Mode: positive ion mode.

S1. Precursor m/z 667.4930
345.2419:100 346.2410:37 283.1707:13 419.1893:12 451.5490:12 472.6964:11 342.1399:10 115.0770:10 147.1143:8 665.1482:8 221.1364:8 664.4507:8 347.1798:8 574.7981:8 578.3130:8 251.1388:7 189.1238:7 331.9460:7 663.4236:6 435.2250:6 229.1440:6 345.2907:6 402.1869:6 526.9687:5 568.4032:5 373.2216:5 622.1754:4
Best ion formula, uncertain: C42H67O6+. RT = 8.8 min.
Peak formulas, by exact mass: 347.1798: C27H23+; 345.2419: C22H33O3+; 283.1707: C19H23O2+; 229.1440: C12H21O4+

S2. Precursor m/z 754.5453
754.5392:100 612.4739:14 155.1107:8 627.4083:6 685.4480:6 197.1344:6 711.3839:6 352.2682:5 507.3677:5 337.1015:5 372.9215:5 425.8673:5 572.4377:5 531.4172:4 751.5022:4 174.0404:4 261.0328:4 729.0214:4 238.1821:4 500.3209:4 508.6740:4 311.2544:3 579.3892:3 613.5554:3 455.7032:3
Ion formula C40H77NNaO10+; adduct and structure open. Another ion of the same compound would help confirm this. RT = 11.2 min

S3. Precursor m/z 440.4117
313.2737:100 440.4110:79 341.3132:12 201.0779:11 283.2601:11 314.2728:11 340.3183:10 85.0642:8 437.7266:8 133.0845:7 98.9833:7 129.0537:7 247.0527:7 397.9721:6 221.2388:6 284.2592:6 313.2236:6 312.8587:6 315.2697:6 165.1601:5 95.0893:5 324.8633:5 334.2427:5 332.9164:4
Ranked ion formulas (unconfirmed): C27H54NO3+ (score 0.62, explains 49%). If right, neutral C27H53NO3, [M+H]+. Under C27H54NO3+: fragments: 340.3183 C21H42NO2+, 313.2737 C19H37O3+, 284.2592 C17H34NO2+, 283.2601 C18H35O2+, 129.0537 C6H9O3+, 85.0642 C5H9O+. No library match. RT = 8.5 min

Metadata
Organism: Citrus sinensis
Mass spectrometer: maXis 4G
This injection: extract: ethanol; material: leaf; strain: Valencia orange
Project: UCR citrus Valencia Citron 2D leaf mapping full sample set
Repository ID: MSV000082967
